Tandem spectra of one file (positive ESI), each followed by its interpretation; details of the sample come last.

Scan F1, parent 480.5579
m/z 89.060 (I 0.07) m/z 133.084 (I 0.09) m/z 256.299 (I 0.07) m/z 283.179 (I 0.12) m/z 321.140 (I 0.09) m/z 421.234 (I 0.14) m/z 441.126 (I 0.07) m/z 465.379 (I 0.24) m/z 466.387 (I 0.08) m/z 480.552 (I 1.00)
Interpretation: Fragments with one fitting formula: 89.060 C4H9O2+. Formula: undetermined. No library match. It comes off at 608 s.

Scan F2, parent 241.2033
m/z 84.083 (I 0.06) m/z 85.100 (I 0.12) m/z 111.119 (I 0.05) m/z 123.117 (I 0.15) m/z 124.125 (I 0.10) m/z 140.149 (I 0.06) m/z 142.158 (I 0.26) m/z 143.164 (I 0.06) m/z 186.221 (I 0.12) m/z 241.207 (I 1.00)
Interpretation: Fragments with one fitting formula: 142.158 C9H20N+. Formula: undetermined. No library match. It comes off at 607 s.

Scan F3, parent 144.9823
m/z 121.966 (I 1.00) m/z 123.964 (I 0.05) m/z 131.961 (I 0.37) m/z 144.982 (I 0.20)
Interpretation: Reads as inorganic or metal-containing ion. (p = 0.80). It comes off at 630 s.

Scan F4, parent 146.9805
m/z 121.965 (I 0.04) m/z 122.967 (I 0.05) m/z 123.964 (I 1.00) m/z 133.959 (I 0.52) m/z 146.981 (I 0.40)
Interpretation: Reads as inorganic or metal-containing ion. (p = 0.80). It comes off at 614 s.

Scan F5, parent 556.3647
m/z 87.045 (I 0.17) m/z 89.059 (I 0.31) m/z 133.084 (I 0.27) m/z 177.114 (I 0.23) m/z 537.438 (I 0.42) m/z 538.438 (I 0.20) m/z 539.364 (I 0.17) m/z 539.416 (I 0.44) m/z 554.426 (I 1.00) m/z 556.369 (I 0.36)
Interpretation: Fragments with one fitting formula: 89.059 C4H9O2+. Formula: undetermined. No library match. It comes off at 606 s.

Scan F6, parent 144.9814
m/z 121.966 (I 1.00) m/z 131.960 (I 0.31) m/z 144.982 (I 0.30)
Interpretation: Reads as inorganic or metal-containing ion. (p = 0.80). It comes off at 595 s.

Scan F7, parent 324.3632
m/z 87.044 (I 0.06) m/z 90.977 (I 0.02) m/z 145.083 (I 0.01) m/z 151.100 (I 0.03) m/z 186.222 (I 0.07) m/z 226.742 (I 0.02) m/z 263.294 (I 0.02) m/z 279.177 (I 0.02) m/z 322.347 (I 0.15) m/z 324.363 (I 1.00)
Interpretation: Tentative composition C22H46N+. It comes off at 620 s.

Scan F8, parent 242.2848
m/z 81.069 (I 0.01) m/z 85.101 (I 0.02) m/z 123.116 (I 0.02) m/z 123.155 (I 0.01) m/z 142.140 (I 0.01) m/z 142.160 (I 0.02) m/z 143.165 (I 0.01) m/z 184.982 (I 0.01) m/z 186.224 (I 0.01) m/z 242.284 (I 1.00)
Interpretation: The ion is C16H36N+. It comes off at 620 s.

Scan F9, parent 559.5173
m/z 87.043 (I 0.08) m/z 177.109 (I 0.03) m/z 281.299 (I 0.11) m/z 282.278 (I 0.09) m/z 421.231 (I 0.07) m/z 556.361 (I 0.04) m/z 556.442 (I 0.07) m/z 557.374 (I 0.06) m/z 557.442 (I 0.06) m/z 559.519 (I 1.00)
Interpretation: Tentative composition C34H68N2NaO2+. This ion alone may not settle the call. It comes off at 629 s.

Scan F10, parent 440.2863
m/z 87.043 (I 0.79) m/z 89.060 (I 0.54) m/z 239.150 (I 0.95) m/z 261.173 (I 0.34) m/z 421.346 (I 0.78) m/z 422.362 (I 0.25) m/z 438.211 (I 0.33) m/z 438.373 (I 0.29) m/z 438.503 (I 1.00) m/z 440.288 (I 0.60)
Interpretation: Fragments with one fitting formula: 89.060 C4H9O2+, 87.043 C4H7O2+. Formula: undetermined. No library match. It comes off at 626 s.

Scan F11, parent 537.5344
m/z 133.083 (I 0.05) m/z 256.264 (I 0.05)[C16H34NO+] m/z 281.294 (I 0.19)[C18H37N2+] m/z 282.280 (I 1.00)[C18H36NO+] m/z 283.282 (I 0.24) m/z 299.304 (I 0.26)[C18H39N2O+] m/z 300.308 (I 0.05) m/z 327.202 (I 0.04) m/z 523.418 (I 0.05) m/z 537.537 (I 0.56)[precursor]
Interpretation: Likely formula C34H68N2O2 ([M+H]+, ion C34H69N2O2+). This scan alone may not settle the call. (p = 0.93). It comes off at 629 s.
Chance of each structure for C34H68N2O2 [M+H]+: 0.45 N-[2-(hexadecanoylamino)ethyl]hexadecanamide, CCCCCCCCCCCCCCCC(=O)NCCNC(=O)CCCCCCCCCCCCCCC; 0.55 other

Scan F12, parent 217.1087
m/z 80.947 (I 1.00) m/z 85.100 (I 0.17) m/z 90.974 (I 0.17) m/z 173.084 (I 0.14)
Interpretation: Reads as inorganic or metal-containing ion. This scan alone may not settle the call. (p = 0.71). It comes off at 628 s.

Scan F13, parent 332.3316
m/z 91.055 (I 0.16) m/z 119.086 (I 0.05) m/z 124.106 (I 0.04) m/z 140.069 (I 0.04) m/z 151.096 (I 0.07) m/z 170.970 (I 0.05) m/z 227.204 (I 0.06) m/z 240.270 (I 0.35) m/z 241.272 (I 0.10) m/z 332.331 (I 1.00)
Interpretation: The ion is C23H42N+. It comes off at 610 s.

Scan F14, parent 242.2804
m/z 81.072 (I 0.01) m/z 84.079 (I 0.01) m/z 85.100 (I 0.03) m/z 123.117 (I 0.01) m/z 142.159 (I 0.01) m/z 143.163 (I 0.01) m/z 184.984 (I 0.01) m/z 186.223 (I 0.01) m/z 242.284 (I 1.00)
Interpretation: Formula: undetermined. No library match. It comes off at 619 s.

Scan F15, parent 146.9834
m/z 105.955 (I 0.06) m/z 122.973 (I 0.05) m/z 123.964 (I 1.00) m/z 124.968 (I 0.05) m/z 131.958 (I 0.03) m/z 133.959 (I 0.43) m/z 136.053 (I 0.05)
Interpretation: Reads as inorganic or metal-containing ion. (p = 0.80). It comes off at 617 s.

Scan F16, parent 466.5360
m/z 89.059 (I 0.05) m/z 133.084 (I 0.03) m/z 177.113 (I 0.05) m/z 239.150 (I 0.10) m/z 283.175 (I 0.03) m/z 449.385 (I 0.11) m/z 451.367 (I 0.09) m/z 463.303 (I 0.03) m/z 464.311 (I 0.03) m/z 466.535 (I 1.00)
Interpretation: Tentative composition C32H68N+. This scan alone may not settle the call. It comes off at 625 s.

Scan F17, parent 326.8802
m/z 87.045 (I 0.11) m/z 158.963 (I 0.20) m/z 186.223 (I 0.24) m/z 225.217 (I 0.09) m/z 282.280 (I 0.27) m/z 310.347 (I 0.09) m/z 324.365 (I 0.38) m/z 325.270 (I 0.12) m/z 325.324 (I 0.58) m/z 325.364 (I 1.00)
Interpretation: Reads as inorganic or metal-containing ion. This scan alone may not settle the call. (p = 0.78). It comes off at 599 s.

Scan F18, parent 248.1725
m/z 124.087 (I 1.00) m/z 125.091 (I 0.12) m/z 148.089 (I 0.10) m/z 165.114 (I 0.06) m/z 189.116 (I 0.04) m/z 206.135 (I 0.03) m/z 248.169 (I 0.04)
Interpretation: Tentative composition C16H23O2+. What was isolated is the M+1 isotope of that ion. It comes off at 599 s.

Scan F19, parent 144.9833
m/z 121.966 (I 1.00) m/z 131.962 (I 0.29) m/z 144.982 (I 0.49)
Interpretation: Reads as inorganic or metal-containing ion. (p = 0.80). It comes off at 598 s.

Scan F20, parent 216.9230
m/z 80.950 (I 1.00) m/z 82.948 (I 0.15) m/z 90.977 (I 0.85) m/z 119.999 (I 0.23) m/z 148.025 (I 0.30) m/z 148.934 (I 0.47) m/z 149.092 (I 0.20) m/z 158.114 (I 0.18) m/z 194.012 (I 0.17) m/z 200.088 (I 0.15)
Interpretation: Reads as inorganic or metal-containing ion. (p = 0.80). It comes off at 613 s.

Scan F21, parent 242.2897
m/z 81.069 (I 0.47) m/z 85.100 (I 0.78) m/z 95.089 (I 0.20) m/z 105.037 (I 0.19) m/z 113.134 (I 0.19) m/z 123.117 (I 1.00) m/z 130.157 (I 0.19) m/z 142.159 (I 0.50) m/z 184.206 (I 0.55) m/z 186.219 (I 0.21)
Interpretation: Formula: undetermined. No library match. It comes off at 588 s.

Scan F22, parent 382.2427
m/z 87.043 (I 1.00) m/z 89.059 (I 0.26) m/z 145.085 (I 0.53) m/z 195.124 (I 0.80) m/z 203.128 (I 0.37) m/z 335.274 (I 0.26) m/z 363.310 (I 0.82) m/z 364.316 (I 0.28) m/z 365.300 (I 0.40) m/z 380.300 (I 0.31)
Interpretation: Fragments with one fitting formula: 89.059 C4H9O2+, 87.043 C4H7O2+. Formula: undetermined. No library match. It comes off at 588 s.

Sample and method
MS platform: maXis
Study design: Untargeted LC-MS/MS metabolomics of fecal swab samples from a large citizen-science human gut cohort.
Run type: blank
Study: AmericanGut3K dataset
Accession: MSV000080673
